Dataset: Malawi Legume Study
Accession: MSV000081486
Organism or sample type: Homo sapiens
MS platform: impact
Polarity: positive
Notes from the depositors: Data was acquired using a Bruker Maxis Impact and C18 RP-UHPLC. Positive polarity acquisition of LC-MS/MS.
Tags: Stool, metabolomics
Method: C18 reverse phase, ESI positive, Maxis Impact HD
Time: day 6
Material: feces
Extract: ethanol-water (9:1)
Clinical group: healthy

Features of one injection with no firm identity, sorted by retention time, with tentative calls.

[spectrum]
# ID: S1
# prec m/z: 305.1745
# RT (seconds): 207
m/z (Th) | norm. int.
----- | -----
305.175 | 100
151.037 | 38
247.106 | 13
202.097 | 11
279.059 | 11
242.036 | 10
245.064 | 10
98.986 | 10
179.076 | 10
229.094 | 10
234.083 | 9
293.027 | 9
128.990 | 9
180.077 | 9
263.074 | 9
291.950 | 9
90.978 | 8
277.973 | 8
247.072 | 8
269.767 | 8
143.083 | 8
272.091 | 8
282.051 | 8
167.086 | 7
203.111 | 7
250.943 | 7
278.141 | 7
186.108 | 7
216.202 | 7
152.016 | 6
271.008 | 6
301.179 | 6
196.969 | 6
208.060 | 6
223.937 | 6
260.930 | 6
Composition C18H25O4+; not identified further. This scan alone may not settle the call.

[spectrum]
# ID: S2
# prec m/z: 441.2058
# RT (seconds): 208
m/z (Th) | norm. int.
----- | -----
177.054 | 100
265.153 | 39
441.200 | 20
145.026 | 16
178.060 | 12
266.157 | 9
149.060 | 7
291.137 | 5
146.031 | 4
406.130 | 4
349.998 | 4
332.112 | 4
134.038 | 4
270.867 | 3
[M+H]+ of C24H28N2O6; a weak lead is Diferuloyl putrescine, COc1cc(C=CC(=O)NCCCCNC(=O)C=Cc2ccc(O)c(OC)c2)ccc1O or something close to it. This scan alone may not settle the call. Confidence 0.67.
Possible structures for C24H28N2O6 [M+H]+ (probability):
- Diferuloyl putrescine, COc1cc(C=CC(=O)NCCCCNC(=O)C=Cc2ccc(O)c(OC)c2)ccc1O 0.40
- COc1ccc(C=CC(=O)NCCCCNC(=O)C=Cc2ccc(OC)c(O)c2)cc1O 0.04
- not listed 0.56
Assigned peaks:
- 149.060 C9H9O2+
- 177.054 C10H9O3+
- 265.153 C14H21N2O3+
- 291.137 C20H19O2+
- 441.200 precursor

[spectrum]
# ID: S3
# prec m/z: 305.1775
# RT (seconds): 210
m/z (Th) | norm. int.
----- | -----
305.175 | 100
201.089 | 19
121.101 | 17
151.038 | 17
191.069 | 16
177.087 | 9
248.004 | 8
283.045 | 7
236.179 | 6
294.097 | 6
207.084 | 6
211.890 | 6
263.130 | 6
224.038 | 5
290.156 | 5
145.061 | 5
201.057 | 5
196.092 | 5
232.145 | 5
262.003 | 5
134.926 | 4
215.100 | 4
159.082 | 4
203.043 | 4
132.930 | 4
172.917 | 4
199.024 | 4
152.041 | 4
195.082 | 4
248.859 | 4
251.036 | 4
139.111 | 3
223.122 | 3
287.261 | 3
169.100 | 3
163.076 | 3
Composition C18H25O4+; not identified further. This scan alone may not settle the call.

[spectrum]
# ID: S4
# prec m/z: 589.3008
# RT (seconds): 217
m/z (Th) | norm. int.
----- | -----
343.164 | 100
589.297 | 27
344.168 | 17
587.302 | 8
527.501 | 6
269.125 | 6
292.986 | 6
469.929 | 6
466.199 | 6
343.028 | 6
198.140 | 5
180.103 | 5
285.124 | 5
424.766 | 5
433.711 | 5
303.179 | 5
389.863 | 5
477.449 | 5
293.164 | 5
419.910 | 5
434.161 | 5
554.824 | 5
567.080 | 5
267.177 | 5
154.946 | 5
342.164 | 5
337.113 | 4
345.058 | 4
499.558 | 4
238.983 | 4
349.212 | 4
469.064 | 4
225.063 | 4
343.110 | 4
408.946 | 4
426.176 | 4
Ion C33H41N4O6+, likely [M+H]+ of C33H40N4O6; structure open. Likely class: Tetrapyrroles and derivatives. Confidence 0.74.
Possible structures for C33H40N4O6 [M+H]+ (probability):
- C=CC1=C(C)C(CC2=NC(=Cc3[nH]c(CC4NC(=O)C(C)=C4CC)c(C)c3CCC(=O)O)C(CCC(=O)O)=C2C)NC1=O 0.43
- C=CC1=C(C)C(=O)NC1CC1=NC(=Cc2[nH]c(CC3NC(=O)C(CC)=C3C)c(C)c2CCC(=O)O)C(CCC(=O)O)=C1C 0.07
- Trapoxin B, O=C(CCCCCC1N=C(O)C2CCCN2C(=O)C(Cc2ccccc2)N=C(O)C(Cc2ccccc2)N=C1O)C1CO1 0.04
- not listed 0.46
Assigned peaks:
- 180.103 C10H14NO2+
- 267.177 C19H23O+
- 269.125 C11H17N4O4+
- 285.124 C16H17N2O3+
- 293.164 C19H21N2O+
- 337.113 C14H17N4O6+
- 342.164 C15H24N3O6+
- 349.212 C19H29N2O4+
- 434.161 C25H24NO6+
- 589.297 precursor

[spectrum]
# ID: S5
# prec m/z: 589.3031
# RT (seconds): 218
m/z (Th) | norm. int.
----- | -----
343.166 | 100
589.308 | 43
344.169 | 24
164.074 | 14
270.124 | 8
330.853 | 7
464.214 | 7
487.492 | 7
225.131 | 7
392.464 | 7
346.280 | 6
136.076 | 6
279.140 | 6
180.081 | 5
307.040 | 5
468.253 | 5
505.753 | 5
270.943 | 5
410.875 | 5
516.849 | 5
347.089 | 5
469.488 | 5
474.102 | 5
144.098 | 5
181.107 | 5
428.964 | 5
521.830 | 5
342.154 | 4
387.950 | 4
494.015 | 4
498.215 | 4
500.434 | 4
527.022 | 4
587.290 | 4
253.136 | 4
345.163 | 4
Ion C33H41N4O6+, likely [M+H]+ of C33H40N4O6; structure open. Likely class: Tetrapyrroles and derivatives. Confidence 0.74.
Possible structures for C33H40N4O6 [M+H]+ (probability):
- C=CC1=C(C)C(CC2=NC(=Cc3[nH]c(CC4NC(=O)C(C)=C4CC)c(C)c3CCC(=O)O)C(CCC(=O)O)=C2C)NC1=O 0.43
- C=CC1=C(C)C(=O)NC1CC1=NC(=Cc2[nH]c(CC3NC(=O)C(CC)=C3C)c(C)c2CCC(=O)O)C(CCC(=O)O)=C1C 0.11
- not listed 0.46
Assigned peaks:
- 136.076 C8H10NO+
- 180.081 C13H10N+
- 181.107 C7H17O5+
- 270.124 C15H16N3O2+
- 279.140 C19H19O2+
- 343.166 C19H23N2O4+
- 345.163 C22H21N2O2+
- 347.089 C21H15O5+
- 589.308 precursor

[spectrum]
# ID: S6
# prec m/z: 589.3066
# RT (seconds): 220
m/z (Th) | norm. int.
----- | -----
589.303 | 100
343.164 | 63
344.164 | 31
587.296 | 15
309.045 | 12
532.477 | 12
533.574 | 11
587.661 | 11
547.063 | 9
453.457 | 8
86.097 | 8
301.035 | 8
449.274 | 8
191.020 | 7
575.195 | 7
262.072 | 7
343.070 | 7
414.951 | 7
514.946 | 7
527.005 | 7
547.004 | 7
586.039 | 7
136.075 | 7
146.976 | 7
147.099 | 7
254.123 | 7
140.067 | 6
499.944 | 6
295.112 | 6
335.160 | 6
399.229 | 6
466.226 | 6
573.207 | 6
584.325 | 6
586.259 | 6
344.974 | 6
Tentatively C=CC1=C(C)C(CC2=NC(=Cc3[nH]c(CC4NC(=O)C(C)=C4CC)c(C)c3CCC(=O)O)C(CCC(=O)O)=C2C)NC1=O (C33H40N4O6, [M+H]+). Likely class: Tetrapyrroles and derivatives. This scan alone may not settle the call. Confidence 0.50.
Possible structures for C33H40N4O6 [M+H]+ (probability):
- C=CC1=C(C)C(CC2=NC(=Cc3[nH]c(CC4NC(=O)C(C)=C4CC)c(C)c3CCC(=O)O)C(CCC(=O)O)=C2C)NC1=O 0.50
- not listed 0.50
Assigned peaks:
- 86.097 C5H12N+
- 136.075 C8H10NO+
- 262.072 C13H12NO5+
- 295.112 C22H15O+
- 335.160 C17H23N2O5+
- 344.164 C23H22NO2+
- 589.303 precursor

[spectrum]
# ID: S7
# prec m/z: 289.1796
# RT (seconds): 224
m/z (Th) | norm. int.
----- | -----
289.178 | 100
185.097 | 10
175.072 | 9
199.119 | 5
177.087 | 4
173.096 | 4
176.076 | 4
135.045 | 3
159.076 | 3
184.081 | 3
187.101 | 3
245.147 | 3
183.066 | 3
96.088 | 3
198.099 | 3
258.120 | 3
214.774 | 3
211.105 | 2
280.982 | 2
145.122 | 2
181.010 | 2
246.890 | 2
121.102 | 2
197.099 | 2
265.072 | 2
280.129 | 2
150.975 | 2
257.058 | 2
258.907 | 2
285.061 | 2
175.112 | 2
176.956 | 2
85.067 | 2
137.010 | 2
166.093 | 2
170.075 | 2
Tentative composition C18H25O3+.

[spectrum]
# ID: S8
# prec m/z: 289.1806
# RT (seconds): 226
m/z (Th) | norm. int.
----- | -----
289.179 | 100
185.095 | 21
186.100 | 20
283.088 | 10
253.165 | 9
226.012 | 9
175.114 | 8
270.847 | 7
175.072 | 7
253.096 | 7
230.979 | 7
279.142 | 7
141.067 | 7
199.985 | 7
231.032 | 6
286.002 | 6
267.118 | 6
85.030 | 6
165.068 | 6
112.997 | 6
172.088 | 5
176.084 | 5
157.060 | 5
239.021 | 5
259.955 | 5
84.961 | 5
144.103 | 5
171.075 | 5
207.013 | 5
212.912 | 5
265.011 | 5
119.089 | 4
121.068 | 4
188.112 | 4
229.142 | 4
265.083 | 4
Tentative composition C18H25O3+.

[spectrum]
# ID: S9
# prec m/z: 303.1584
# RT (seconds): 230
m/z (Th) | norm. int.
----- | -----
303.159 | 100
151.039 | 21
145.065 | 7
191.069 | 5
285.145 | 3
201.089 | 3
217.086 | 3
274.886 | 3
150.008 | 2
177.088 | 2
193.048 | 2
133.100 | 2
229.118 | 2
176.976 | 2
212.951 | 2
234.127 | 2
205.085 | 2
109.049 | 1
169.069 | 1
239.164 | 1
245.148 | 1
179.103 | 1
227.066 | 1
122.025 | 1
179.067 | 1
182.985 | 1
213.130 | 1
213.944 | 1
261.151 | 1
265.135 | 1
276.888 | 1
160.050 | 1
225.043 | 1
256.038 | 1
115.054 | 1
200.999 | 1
Tentative composition C18H23O4+. Confidence 0.55.
Assigned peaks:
- 109.049 C3H9O4+
- 115.054 C9H7+
- 145.065 C10H9O+
- 151.039 C8H7O3+
- 193.048 C10H9O4+
- 205.085 C12H13O3+ (C6H10O lost)
- 217.086 C13H13O3+ (C5H10O lost)
- 303.159 precursor

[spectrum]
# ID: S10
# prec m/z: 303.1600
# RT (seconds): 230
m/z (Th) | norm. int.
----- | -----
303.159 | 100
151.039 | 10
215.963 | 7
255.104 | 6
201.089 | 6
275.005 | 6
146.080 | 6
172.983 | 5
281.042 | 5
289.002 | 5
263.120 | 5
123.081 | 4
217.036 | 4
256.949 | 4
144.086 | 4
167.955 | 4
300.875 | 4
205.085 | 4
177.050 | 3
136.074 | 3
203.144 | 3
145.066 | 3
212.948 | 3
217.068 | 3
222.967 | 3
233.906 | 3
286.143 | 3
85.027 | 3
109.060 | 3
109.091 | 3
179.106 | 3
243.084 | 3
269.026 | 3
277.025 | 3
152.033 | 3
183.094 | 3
Tentative composition C18H23O4+.

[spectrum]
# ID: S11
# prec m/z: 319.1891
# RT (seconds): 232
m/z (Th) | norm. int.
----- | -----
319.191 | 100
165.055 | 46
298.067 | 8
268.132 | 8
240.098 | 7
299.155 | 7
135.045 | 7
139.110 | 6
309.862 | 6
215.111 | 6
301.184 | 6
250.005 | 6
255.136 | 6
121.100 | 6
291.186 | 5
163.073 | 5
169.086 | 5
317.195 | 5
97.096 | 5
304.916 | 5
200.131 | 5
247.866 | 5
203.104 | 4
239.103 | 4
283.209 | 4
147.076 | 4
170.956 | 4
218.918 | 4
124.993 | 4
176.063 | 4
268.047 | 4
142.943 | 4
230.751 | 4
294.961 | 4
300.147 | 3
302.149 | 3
Tentative composition C17H28NaO4+. This ion alone may not settle the call.

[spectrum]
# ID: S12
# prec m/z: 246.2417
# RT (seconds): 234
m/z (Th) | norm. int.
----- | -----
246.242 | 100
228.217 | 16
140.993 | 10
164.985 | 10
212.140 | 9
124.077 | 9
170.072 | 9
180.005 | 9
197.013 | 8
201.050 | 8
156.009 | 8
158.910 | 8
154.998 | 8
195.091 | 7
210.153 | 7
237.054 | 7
Tentative composition C14H32NO2+. This scan alone may not settle the call.

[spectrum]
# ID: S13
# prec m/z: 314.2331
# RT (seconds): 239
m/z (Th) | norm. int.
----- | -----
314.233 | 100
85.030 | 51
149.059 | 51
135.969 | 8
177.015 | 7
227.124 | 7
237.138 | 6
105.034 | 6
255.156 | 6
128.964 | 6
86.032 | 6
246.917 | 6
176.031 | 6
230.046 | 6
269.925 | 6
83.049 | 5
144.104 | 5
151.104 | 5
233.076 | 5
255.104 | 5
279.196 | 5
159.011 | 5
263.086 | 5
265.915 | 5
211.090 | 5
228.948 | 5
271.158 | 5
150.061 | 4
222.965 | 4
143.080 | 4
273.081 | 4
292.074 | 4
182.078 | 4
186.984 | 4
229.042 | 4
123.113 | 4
Tentative composition C17H32NO4+.

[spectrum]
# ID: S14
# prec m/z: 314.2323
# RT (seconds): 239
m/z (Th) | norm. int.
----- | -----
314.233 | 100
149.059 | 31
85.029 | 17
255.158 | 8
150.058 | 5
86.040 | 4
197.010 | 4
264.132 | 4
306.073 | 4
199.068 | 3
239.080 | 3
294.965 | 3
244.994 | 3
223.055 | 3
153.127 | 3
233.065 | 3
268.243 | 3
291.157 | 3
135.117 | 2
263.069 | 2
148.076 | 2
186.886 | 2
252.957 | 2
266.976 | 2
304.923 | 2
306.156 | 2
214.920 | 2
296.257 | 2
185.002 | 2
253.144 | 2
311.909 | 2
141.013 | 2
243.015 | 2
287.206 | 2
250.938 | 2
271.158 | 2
Tentative composition C17H32NO4+. Likely class: Fatty Acyls. Confidence 0.70.
Assigned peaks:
- 85.029 C4H5O2+
- 135.117 C10H15+
- 148.076 C9H10NO+
- 149.059 C9H9O2+
- 153.127 C10H17O+
- 255.158 C14H23O4+ (C3H9N lost)
- 314.233 precursor

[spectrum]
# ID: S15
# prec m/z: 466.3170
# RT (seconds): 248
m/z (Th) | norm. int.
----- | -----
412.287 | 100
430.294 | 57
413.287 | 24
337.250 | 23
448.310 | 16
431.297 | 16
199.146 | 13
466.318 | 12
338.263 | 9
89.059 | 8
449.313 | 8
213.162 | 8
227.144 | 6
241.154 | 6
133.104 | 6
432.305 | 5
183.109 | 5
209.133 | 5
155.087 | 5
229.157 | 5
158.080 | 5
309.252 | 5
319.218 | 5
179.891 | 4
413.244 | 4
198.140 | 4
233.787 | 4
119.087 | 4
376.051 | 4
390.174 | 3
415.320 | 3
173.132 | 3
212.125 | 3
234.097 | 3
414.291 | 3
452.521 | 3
Tentatively glycocholic acid, CC(CCC(=O)NCC(=O)O)C1CCC2C3C(O)CC4CC(O)CCC4(C)C3CC(O)C12C (C26H43NO6, [M+H]+). Likely class: Steroids and steroid derivatives. Confidence 0.67.
Possible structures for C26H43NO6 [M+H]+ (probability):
- glycocholic acid, CC(CCC(=O)NCC(=O)O)C1CCC2C3C(O)CC4CC(O)CCC4(C)C3CC(O)C12C 0.67
- CC(CCC(=O)NCC(=O)O)C1CCC2C3(O)CCC4CC(O)CCC4(C)C3CC(O)C12C 0.04
- not listed 0.29
Assigned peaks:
- 155.087 C12H11+
- 158.080 C7H12NO3+
- 209.133 C16H17+
- 227.144 C16H19O+
- 229.157 C16H21O+
- 412.287 C26H38NO3+ (3 H2O lost)
- 413.287 C23H41O6+ (C3H3N lost)
- 430.294 C26H40NO4+ (2 H2O lost)
- 466.318 precursor

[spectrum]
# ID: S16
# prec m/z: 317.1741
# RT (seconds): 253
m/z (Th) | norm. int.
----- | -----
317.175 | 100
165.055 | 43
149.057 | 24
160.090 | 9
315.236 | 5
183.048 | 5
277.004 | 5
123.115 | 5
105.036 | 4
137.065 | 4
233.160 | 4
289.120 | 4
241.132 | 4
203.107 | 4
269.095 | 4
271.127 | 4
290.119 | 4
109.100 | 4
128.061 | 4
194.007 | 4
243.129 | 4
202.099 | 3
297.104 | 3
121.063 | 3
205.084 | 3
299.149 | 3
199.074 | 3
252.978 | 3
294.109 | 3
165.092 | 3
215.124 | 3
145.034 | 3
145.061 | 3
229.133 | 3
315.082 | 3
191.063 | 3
Tentative composition C19H25O4+.
